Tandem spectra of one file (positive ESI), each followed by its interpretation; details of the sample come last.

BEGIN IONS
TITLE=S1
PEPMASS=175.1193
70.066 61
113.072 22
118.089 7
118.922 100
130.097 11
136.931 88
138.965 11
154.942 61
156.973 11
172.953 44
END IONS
The ion is C6H15N4O2+. Much of the strong signal is not assigned to this ion. Elutes at 14 s.

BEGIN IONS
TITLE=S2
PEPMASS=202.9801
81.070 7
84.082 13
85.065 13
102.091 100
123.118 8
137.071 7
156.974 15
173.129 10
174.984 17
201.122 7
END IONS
Likely inorganic or metal-containing ion. A better scan would help confirm this. Elutes at 15 s.

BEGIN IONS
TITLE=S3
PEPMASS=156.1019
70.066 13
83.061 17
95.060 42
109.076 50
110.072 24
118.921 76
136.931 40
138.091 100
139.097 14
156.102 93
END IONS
C8H14NO2+; most likely C8H13NO2 as [M+H]+. No structure assigned. Elutes at 16 s.

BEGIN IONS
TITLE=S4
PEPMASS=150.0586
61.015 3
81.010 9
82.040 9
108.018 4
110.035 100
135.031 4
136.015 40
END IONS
Best ion formula, uncertain: C5H12NO2S+. Much of the strong signal is not assigned to this ion. Elutes at 21 s.

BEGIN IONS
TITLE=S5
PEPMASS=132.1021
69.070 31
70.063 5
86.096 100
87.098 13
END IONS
Likely Isoleucine, CCC(C)C(N)C(=O)O or a close isomer (C6H13NO2, [M+H]+). Likely class: Carboxylic acids and derivatives. Elutes at 22 s.
Assigned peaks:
m/z 69.070 C5H9+ (loss of CH5NO2)
m/z 86.096 C5H12N+ (loss of CH2O2)
Possible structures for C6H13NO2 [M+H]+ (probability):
Isoleucine, CCC(C)C(N)C(=O)O: 0.83
not listed: 0.17

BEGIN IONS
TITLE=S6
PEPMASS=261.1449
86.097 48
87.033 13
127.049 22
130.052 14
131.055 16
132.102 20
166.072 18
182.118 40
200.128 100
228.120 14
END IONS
Best ion formula, uncertain: C11H21N2O5+. A better scan would help confirm this. Elutes at 25 s.
Assigned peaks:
m/z 86.097 C5H12N+ (loss of C6H9NO5)
m/z 132.102 C6H14NO2+ (loss of C5H7NO3)
m/z 166.072 C5H12NO5+ (loss of C6H9N)
m/z 182.118 C10H16NO2+ (loss of CH5NO3)
m/z 200.128 C10H18NO3+ (loss of CH3NO2)

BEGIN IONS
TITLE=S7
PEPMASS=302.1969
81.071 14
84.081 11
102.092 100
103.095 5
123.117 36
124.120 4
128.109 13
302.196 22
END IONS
[M+H]+ of C15H27NO5; best candidate, uncertain: CC1(C)CC(OC(=O)CCC(=O)O)CC(C)(C)N1CCO. Elutes at 61 s.
Assigned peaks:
m/z 81.071 C6H9+
m/z 84.081 C5H10N+
m/z 102.092 C5H12NO+
m/z 123.117 C9H15+ (loss of C6H13NO5)
m/z 302.196 precursor
Possible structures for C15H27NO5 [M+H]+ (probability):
CC1(C)CC(OC(=O)CCC(=O)O)CC(C)(C)N1CCO: 0.65
CC1(C)CC(O)CC(C)(C)N1CCOC(=O)CCC(=O)O: 0.05
CCON1C(C)(C)CC(OC(=O)CCC(=O)O)CC1(C)C: 0.04
CC(O)N1C(C)(C)CC(OC(=O)CCC(=O)O)CC1(C)C: 0.03
not listed: 0.23

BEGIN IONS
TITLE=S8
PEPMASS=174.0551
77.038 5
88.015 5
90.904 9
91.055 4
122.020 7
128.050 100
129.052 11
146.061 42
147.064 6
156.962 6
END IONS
[M+H]+ of C10H7NO2; best candidate, uncertain: 2-quinolinecarboxylic acid, O=C(O)c1ccc2ccccc2n1. Elutes at 87 s.
Assigned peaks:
m/z 77.038 C6H5+ (loss of C4H3NO2)
m/z 91.055 C7H7+ (loss of C3HNO2)
m/z 128.050 C9H6N+ (loss of CH2O2)
m/z 146.061 C9H8NO+ (loss of CO)
Possible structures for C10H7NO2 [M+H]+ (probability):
2-quinolinecarboxylic acid, O=C(O)c1ccc2ccccc2n1: 0.63
not listed: 0.37

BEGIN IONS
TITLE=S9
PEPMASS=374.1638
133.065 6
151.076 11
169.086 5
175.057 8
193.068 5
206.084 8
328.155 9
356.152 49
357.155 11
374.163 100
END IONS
C17H28NO6S+; most likely C17H27NO6S as [M+H]+. No structure assigned. Elutes at 145 s.
Assigned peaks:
m/z 133.065 C9H9O+
m/z 151.076 C9H11O2+
m/z 169.086 C9H13O3+
m/z 175.057 C11H11S+ (loss of C6H17NO6)
m/z 193.068 C11H13OS+ (loss of C6H15NO5)
m/z 356.152 C17H26NO5S+ (loss of H2O)
m/z 374.163 precursor

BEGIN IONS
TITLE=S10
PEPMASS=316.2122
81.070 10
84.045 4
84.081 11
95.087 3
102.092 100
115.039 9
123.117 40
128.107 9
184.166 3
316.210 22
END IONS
C16H30NO5+; most likely C16H29NO5 as [M+H]+. No structure assigned. Elutes at 156 s.
Assigned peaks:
m/z 81.070 C6H9+
m/z 84.081 C5H10N+
m/z 102.092 C5H12NO+
m/z 115.039 C5H7O3+
m/z 123.117 C9H15+ (loss of C7H15NO5)
m/z 128.107 C7H14NO+ (loss of C9H16O4)
m/z 316.210 precursor
Possible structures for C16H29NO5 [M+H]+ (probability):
COC(=O)CCC(=O)OCCN1C(C)(C)CC(O)CC1(C)C: 0.11
CC1(C)CC(OC(=O)CCCC(=O)O)CC(C)(C)N1CCO (in silico): 0.03
COC(=O)CCC(=O)OC1CC(C)(C)N(CCO)C(C)(C)C1 (in silico): 0.03
not listed: 0.83

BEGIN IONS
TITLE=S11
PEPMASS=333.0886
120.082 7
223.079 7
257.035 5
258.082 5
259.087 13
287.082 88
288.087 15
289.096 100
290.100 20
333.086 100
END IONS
C19H13N2O4+; most likely C19H12N2O4 as [M+H]+. No structure assigned. Elutes at 178 s.

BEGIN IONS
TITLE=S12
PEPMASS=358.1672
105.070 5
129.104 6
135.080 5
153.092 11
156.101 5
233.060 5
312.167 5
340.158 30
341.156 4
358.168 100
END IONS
Best ion formula, uncertain: C18H21FN5O2+. A better scan would help confirm this. Elutes at 179 s.

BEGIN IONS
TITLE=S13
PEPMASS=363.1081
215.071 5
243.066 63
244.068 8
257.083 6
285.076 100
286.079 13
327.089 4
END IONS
C18H19O8+; most likely C18H18O8 as [M+H]+. No structure assigned. Elutes at 191 s.
Assigned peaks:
m/z 215.071 C13H11O3+ (loss of C5H8O5)
m/z 243.066 C14H11O4+ (loss of C4H8O4)
m/z 285.076 C16H13O5+ (loss of C2H6O3)

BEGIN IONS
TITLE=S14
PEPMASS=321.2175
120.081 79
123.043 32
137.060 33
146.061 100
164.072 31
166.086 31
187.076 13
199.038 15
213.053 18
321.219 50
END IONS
C18H29N2O3+; most likely C18H28N2O3 as [M+H]+. No structure assigned. A better scan would help confirm this. Elutes at 194 s.
Assigned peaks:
m/z 120.081 C8H10N+
m/z 146.061 C9H8NO+ (loss of C9H21NO2)
m/z 164.072 C9H10NO2+ (loss of C9H19NO)
m/z 166.086 C9H12NO2+ (loss of C9H17NO)
m/z 321.219 precursor

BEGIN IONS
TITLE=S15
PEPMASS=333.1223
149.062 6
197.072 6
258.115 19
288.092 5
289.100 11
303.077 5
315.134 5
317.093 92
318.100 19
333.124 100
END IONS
C20H17N2O3+; most likely C20H16N2O3 as [M+H]+. No structure assigned. Elutes at 198 s.
Assigned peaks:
m/z 197.072 C12H9N2O+ (loss of C8H8O2)
m/z 258.115 C18H14N2+•
m/z 303.077 C18H11N2O3+ (loss of C2H6)
m/z 317.093 C19H13N2O3+ (loss of CH4)
m/z 318.100 C19H14N2O3+•
m/z 333.124 precursor

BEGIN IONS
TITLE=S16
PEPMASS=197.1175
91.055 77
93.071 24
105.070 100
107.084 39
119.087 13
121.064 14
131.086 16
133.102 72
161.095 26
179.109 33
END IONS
The ion is C11H17O3+. A better scan would help confirm this. Elutes at 200 s.
Assigned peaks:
m/z 91.055 C7H7+ (loss of C4H10O3)
m/z 93.071 C7H9+ (loss of C4H8O3)
m/z 105.070 C8H9+ (loss of C3H8O3)
m/z 131.086 C10H11+ (loss of CH6O3)
m/z 133.102 C10H13+ (loss of CH2O2 + H2O)
Possible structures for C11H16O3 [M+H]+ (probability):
Loliolide, CC1(C)CC(O)CC2(C)OC(=O)C=C12: 0.24
1-oxacyclododec-9-ene-2,12-dione, O=C1CC=CCCCCCCC(=O)O1: 0.04
not listed: 0.72

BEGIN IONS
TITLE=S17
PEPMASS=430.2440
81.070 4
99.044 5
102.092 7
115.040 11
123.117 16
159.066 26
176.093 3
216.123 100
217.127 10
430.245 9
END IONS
[M+H]+ of C21H35NO8, probably COC(=O)CCC(=O)OCCN1C(C)(C)CC(OC(=O)CCC(=O)OC)CC1(C)C. Likely class: Carboxylic acids and derivatives. Elutes at 209 s.
Assigned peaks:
m/z 99.044 C5H7O2+
m/z 102.092 C5H12NO+
m/z 115.040 C5H7O3+ (*C(=O)CCC(=O)OC)
m/z 123.117 C9H15+
m/z 159.066 C7H11O4+ (*CCOC(=O)CCC(=O)OC)
m/z 216.123 C10H18NO4+
m/z 430.245 precursor
Possible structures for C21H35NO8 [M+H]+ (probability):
COC(=O)CCC(=O)OCCN1C(C)(C)CC(OC(=O)CCC(=O)OC)CC1(C)C: 0.78
not listed: 0.22

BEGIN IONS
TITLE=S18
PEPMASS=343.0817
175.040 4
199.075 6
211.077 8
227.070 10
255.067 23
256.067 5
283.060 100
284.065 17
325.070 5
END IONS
C18H15O7+; most likely C18H14O7 as [M+H]+. No structure assigned. Elutes at 214 s.
Assigned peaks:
m/z 227.070 C14H11O3+ (loss of C4H4O4)
m/z 255.067 C15H11O4+ (loss of C3H4O3)
m/z 283.060 C16H11O5+ (loss of C2H4O2)
m/z 325.070 C18H13O6+ (loss of H2O)

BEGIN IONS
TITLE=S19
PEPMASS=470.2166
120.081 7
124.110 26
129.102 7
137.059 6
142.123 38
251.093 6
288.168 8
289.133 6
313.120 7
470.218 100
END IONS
Best ion formula, uncertain: C26H32NO7+. A better scan would help confirm this. Elutes at 215 s.

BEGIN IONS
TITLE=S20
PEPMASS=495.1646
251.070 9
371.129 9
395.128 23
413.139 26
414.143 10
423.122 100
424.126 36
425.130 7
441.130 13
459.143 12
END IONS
Best ion formula, uncertain: C27H27O9+. Elutes at 233 s.
Assigned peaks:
m/z 251.070 C16H11O3+
m/z 371.129 C24H19O4+ (loss of C3H8O5)
m/z 395.128 C26H19O4+ (loss of CH8O5)
m/z 413.139 C26H21O5+ (loss of CH6O4)
m/z 423.122 C27H19O5+ (loss of H8O4)
m/z 459.143 C27H23O7+ (loss of 2 H2O)

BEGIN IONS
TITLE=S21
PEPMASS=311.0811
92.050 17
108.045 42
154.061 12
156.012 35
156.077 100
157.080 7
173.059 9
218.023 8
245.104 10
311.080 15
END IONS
[M+H]+ of C12H14N4O4S, probably Sulfadimethoxine, COc1cc(NS(=O)(=O)c2ccc(N)cc2)nc(OC)n1. Likely class: Benzene and substituted derivatives. Elutes at 237 s.
Assigned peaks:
m/z 92.050 C6H6N+ (*c1ccc(N)cc1)
m/z 108.045 C6H6NO+
m/z 154.061 C6H8N3O2+ (*Nc1cc(OC)nc(OC)n1)
m/z 156.012 C6H6NO2S+ (*S(=O)(=O)c1ccc(N)cc1)
m/z 156.077 C6H10N3O2+ (*Nc1cc(OC)nc(OC)n1)
m/z 218.023 C6H8N3O4S+ (*S(=O)(=O)Nc1cc(OC)nc(OC)n1)
m/z 245.104 C12H13N4O2+ (loss of H2O2S)
m/z 311.080 precursor
Possible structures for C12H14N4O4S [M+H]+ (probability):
Sulfadimethoxine, COc1cc(NS(=O)(=O)c2ccc(N)cc2)nc(OC)n1: 0.79
sulphamoprine, COc1cc(OC)nc(NS(=O)(=O)c2ccc(N)cc2)n1: 0.09
Sulfadoxine, COc1ncnc(NS(=O)(=O)c2ccc(N)cc2)c1OC: 0.05
not listed: 0.07

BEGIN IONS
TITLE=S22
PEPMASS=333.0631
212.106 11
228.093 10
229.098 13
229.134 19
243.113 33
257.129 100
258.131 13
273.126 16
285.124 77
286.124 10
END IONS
The ion is C12H14N4NaO4S+. Another ion of the same compound would help confirm this. Much of the strong signal is not assigned to this ion. Elutes at 237 s.

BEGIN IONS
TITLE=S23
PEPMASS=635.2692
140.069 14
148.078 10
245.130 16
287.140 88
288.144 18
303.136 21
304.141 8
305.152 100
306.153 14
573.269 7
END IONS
C33H39N4O9+; most likely C33H38N4O9 as [M+H]+. No structure assigned. Elutes at 238 s.

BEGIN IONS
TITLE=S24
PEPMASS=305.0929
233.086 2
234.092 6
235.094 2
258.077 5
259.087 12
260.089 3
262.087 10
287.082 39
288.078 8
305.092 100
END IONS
C18H13N2O3+; most likely C18H12N2O3 as [M+H]+. No structure assigned. Elutes at 240 s.
Assigned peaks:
m/z 234.092 C16H12NO+ (loss of C2HNO2)
m/z 259.087 C17H11N2O+ (loss of CH2O2)
m/z 262.087 C17H12NO2+ (loss of HNCO)
m/z 287.082 C18H11N2O2+ (loss of H2O)
m/z 305.092 precursor
Possible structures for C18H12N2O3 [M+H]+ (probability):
O=C1NC(=O)c2c1c1c(c3[nH]c4ccccc4c23)C(=O)CCC1: 0.07
O=C1NC(=O)C(c2c[nH]c3ccccc23)=C1c1ccc(O)cc1 (in silico): 0.05
not listed: 0.88

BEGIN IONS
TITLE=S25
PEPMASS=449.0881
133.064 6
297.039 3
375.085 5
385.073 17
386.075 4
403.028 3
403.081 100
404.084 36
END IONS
Best ion formula, uncertain: C24H17O9+. A better scan would help confirm this. Elutes at 245 s.
Assigned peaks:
m/z 385.073 C23H13O6+ (loss of CH2O2 + H2O)
m/z 403.081 C23H15O7+ (loss of CH2O2)

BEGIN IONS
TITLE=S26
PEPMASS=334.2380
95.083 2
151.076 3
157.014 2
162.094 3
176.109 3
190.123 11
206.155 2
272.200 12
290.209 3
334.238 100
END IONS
The ion is C20H32NO3+. A better scan would help confirm this. Elutes at 256 s.

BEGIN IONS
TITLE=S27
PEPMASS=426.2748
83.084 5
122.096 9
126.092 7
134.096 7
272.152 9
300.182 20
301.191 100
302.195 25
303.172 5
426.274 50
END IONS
Best ion formula, uncertain: C25H36N3O3+. Elutes at 264 s.
Assigned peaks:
m/z 122.096 C8H12N+
m/z 126.092 C7H12NO+
m/z 134.096 C9H12N+
m/z 301.191 C18H25N2O2+ (loss of C7H11NO)
m/z 303.172 C17H23N2O3+ (loss of C8H13N)
m/z 426.274 precursor

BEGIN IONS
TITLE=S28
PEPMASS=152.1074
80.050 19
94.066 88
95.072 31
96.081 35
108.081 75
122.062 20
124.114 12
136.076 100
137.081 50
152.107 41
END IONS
C9H14NO+; most likely C9H13NO as [M+H]+. No structure assigned. Likely class: Pyridines and derivatives. Elutes at 266 s.
Assigned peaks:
m/z 80.050 C5H6N+ (loss of C4H8O)
m/z 94.066 C6H8N+ (loss of C3H6O)
m/z 96.081 C6H10N+ (loss of C3H4O)
m/z 108.081 C7H10N+ (loss of C2H4O)
m/z 136.076 C8H10NO+ (loss of CH4)
m/z 152.107 precursor

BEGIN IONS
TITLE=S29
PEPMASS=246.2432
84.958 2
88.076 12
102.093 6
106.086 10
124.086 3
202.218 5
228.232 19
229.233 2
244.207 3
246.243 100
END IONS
The ion is C14H32NO2+. A better scan would help confirm this. Elutes at 273 s.
Assigned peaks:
m/z 228.232 C14H30NO+ (loss of H2O)
m/z 246.243 precursor

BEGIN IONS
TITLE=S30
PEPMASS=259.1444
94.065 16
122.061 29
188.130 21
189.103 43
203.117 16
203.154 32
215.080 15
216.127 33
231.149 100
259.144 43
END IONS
C15H19N2O2+; most likely C15H18N2O2 as [M+H]+. No structure assigned. Elutes at 274 s.
Assigned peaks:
m/z 94.065 C6H8N+ (loss of C9H11NO2)
m/z 122.061 C7H8NO+ (loss of C8H11NO)
m/z 189.103 C11H13N2O+ (loss of C4H6O)
m/z 216.127 C13H16N2O+•
m/z 231.149 C14H19N2O+ (loss of CO)
m/z 259.144 precursor
Possible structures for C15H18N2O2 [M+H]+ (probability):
CCC1=C(C)C(=O)NC1=Cc1[nH]c(C=O)c(C)c1C: 0.13
not listed: 0.87

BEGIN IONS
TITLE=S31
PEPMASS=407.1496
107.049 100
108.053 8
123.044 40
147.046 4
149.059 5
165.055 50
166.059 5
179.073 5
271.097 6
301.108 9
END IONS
C24H23O6+; most likely C24H22O6 as [M+H]+. No structure assigned. Elutes at 307 s.
Assigned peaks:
m/z 107.049 C7H7O+
m/z 149.059 C9H9O2+
m/z 165.055 C9H9O3+
m/z 271.097 C16H15O4+ (loss of C8H8O2)
m/z 301.108 C17H17O5+ (loss of C7H6O)

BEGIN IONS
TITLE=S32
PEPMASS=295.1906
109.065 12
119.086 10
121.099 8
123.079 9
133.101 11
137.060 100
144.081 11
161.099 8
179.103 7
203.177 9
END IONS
C17H27O4+; most likely C17H26O4 as [M+H]+. No structure assigned. A better scan would help confirm this. Elutes at 312 s.
Assigned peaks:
m/z 109.065 C7H9O+ (loss of C10H18O3)
m/z 119.086 C9H11+ (loss of C8H16O4)
m/z 133.101 C10H13+ (loss of C7H14O4)

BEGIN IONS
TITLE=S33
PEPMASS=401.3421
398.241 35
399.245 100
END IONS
Best ion formula, uncertain: C27H45O2+. Much of the strong signal is not assigned to this ion. Elutes at 328 s.

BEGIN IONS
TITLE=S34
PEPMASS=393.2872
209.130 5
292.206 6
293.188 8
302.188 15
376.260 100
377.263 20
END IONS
[M+NH4]+ of C21H33N3O3; best candidate, uncertain: CC(C)(C)C(=O)Nc1cc(NC(=O)C(C)(C)C)cc(NC(=O)C(C)(C)C)c1. Likely class: Benzene and substituted derivatives. Elutes at 329 s.
Assigned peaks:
m/z 209.130 C11H17N2O2+ (loss of C10H20N2O)
m/z 302.188 C19H26O3+•
m/z 376.260 C21H34N3O3+ (loss of NH3)
Possible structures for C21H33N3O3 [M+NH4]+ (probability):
CC(C)(C)C(=O)Nc1cc(NC(=O)C(C)(C)C)cc(NC(=O)C(C)(C)C)c1: 0.67
N-[3,5-bis(2-methylbutanoylamino)phenyl]-2-methylbutanamide, CCC(C)C(=O)Nc1cc(NC(=O)C(C)CC)cc(NC(=O)C(C)CC)c1: 0.05
not listed: 0.28

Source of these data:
Organism: Ceratotherium simum simum
Instrument: maXis
Study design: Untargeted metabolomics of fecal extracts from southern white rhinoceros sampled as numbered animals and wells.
Sample: method: C18 RP-UHPLC, positive mode, Bruker maXis Impact; extract: methanol; material: feces
Study: SD Zoo - TheWilds - Maxis
